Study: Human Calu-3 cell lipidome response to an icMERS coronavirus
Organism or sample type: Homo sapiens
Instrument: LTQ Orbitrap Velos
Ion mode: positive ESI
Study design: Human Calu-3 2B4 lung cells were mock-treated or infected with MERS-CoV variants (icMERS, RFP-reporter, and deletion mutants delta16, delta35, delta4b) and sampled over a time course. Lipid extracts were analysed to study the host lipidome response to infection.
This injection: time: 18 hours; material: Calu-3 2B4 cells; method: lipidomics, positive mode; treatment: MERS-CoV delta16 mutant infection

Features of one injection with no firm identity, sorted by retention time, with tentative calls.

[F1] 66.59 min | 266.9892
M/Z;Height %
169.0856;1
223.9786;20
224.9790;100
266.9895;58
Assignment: Likely inorganic or metal-containing ion.

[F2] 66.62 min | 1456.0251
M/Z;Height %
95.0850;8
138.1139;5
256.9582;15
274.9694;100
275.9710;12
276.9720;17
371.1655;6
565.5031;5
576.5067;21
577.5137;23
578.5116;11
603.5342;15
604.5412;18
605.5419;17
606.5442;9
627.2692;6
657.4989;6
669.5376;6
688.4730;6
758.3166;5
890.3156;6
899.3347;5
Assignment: Best ion formula, uncertain: C81H149O17P2+. This ion alone may not settle the call.

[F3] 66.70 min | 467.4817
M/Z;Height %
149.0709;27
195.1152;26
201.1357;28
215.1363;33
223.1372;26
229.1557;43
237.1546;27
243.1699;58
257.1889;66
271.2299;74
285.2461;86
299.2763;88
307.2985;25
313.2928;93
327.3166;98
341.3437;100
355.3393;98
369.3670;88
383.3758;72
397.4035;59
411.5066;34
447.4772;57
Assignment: Best ion formula, uncertain: C31H63O2+. A better scan would help confirm this. Much of the strong signal is not assigned to this ion.

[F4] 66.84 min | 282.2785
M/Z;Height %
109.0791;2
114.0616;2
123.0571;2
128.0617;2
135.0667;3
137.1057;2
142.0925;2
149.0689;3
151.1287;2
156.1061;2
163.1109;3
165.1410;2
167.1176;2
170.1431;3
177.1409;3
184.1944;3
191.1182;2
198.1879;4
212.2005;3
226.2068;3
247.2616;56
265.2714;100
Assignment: Best ion formula, uncertain: C18H36NO+. Much of the strong signal is not assigned to this ion.

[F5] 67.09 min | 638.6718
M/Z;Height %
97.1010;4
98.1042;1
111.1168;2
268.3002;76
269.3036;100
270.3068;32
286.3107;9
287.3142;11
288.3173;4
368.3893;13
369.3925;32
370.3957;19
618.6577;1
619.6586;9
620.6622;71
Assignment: Best ion formula, uncertain: C42H86NO2+. The selected precursor is its M+2 isotope peak.

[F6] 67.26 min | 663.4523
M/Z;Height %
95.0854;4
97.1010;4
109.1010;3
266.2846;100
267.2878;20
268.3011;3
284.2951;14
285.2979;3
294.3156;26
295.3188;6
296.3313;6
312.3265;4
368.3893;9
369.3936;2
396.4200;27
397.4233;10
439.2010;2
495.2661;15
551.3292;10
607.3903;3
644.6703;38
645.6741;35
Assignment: Ion formula C42H64O4P+; adduct and structure open. A better scan would help confirm this. Much of the strong signal is not assigned to this ion.

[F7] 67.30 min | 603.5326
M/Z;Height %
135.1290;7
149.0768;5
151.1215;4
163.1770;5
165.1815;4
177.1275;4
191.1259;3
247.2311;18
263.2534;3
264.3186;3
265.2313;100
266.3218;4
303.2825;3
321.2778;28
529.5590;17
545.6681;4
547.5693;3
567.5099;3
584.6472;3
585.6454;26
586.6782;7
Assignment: Ion formula C39H71O4+; adduct and structure open. A better scan would help confirm this.

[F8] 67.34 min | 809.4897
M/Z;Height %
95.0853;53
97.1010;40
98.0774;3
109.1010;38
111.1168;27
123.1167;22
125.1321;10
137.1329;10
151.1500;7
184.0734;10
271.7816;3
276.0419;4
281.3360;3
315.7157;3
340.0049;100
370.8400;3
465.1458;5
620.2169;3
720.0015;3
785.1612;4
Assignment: By mass alone: 137.1329 C10H17+, 125.1321 C9H17+, 123.1167 C9H15+, 111.1168 C8H15+, 109.1010 C8H13+, 97.1010 C7H13+, 95.0853 C7H11+.

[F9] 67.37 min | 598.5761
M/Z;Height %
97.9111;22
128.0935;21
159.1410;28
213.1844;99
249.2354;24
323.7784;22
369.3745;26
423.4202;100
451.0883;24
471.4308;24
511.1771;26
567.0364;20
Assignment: Best ion formula, uncertain: C37H76NO4+.
Peaks: 213.1844 C13H25O2+; 369.3745 C24H49O2+; 423.4202 C28H55O2+ loss of C9H21NO2

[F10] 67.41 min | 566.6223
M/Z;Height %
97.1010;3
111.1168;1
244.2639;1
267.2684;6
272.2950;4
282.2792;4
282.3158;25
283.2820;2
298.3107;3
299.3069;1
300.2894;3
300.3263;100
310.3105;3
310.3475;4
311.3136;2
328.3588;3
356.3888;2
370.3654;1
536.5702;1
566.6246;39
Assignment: Best ion formula, uncertain: C38H80NO+. A better scan would help confirm this.
Peaks: 267.2684 C18H35O+; 282.3158 C19H40N+; 300.3263 C19H42NO+; 566.6246 C38H80NO+ precursor

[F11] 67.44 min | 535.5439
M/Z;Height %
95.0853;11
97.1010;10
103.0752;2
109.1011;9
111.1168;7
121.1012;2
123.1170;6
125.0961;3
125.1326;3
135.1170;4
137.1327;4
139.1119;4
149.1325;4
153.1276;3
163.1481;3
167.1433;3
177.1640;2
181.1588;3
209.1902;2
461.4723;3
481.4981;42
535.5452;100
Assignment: Likely inorganic or metal-containing ion. A better scan would help confirm this.

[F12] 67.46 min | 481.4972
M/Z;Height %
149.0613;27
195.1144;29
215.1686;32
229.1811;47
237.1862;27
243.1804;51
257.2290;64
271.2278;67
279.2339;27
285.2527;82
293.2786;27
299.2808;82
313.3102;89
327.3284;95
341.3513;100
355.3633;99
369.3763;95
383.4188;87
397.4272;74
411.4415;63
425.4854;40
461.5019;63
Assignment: Best ion formula, uncertain: C32H65O2+. A better scan would help confirm this. Much of the strong signal is not assigned to this ion.

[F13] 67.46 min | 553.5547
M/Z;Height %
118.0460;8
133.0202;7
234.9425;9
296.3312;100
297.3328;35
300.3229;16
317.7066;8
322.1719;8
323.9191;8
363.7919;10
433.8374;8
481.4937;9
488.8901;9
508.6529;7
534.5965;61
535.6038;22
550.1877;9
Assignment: Likely inorganic or metal-containing ion. A better scan would help confirm this.

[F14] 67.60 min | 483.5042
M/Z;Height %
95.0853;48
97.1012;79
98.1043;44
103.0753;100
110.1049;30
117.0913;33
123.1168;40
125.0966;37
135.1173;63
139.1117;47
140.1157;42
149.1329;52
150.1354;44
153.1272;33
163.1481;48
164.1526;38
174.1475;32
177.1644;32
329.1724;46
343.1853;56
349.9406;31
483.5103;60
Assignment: By mass alone: 163.1481 C12H19+, 149.1329 C11H17+, 139.1117 C9H15O+, 135.1173 C10H15+, 125.0966 C8H13O+, 123.1168 C9H15+, 117.0913 C6H13O2+, 103.0753 C5H11O2+, 97.1012 C7H13+, 95.0853 C7H11+.

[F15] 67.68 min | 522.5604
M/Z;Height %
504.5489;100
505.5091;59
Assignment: Best ion formula, uncertain: C35H72NO+. A better scan would help confirm this.
Peaks: 504.5489 C35H70N+ loss of H2O

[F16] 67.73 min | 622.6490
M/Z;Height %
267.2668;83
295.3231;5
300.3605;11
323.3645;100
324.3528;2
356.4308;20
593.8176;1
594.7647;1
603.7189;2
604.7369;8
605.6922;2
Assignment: Best ion formula, uncertain: C41H84NO2+. A better scan would help confirm this.

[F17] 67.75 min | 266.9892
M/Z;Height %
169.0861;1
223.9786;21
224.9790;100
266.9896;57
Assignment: Likely inorganic or metal-containing ion.

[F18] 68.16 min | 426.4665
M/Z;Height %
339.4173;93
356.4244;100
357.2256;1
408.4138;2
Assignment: Best ion formula, uncertain: C28H60NO+.

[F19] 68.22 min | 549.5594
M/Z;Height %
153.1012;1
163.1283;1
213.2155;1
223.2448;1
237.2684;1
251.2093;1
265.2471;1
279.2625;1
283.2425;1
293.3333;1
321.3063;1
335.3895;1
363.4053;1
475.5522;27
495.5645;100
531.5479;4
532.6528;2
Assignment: Best ion formula, uncertain: C37H73O2+. A better scan would help confirm this. Much of the strong signal is not assigned to this ion.

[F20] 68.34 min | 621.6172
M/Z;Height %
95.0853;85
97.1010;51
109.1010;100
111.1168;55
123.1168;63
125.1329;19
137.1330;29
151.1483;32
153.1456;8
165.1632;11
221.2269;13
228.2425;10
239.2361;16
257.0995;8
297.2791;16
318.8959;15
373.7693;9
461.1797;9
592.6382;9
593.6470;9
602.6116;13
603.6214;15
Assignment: Best ion formula, uncertain: C41H81O3+.
Peaks: 95.0853 C7H11+; 97.1010 C7H13+; 109.1010 C8H13+; 111.1168 C8H15+; 123.1168 C9H15+; 125.1329 C9H17+; 137.1330 C10H17+; 151.1483 C11H19+; 165.1632 C12H21+; 221.2269 C16H29+; 239.2361 C16H31O+; 297.2791 C19H37O2+

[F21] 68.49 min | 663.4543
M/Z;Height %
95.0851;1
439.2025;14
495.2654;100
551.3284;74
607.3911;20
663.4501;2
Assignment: Likely Tris(2,4-di-tert-butylphenyl)phosphate, CC(C)(C)c1ccc(OP(=O)(Oc2ccc(C(C)(C)C)cc2C(C)(C)C)Oc2ccc(C(C)(C)C)cc2C(C)(C)C)c(C(C)(C)C)c1 or a close isomer (C42H63O4P, [M+H]+). Class: Organic phosphoric acids and derivatives.
Peaks: 439.2025 C26H32O4P+; 495.2654 C30H40O4P+ loss of C12H24; 551.3284 C34H48O4P+ loss of C8H16; 607.3911 C38H56O4P+ loss of C4H8; 663.4501 C42H64O4P+ precursor
Chance of each structure for C42H63O4P [M+H]+: Tris(2,4-di-tert-butylphenyl)phosphate, CC(C)(C)c1ccc(OP(=O)(Oc2ccc(C(C)(C)C)cc2C(C)(C)C)Oc2ccc(C(C)(C)C)cc2C(C)(C)C)c(C(C)(C)C)c1 0.40; tris(3,5-ditert-butylphenyl) phosphate, CC(C)(C)c1cc(OP(=O)(Oc2cc(C(C)(C)C)cc(C(C)(C)C)c2)Oc2cc(C(C)(C)C)cc(C(C)(C)C)c2)cc(C(C)(C)C)c1 0.04; other 0.56

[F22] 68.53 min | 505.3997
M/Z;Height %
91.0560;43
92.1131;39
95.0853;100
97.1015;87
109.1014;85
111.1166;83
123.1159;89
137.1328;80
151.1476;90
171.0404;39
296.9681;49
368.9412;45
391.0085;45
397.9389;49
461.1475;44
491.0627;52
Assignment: Best ion formula, uncertain: C30H53N2O4+.
Peaks: 95.0853 C7H11+; 97.1015 C7H13+; 109.1014 C8H13+; 111.1166 C8H15+; 123.1159 C9H15+; 137.1328 C10H17+; 151.1476 C11H19+; 171.0404 C6H7N2O4+
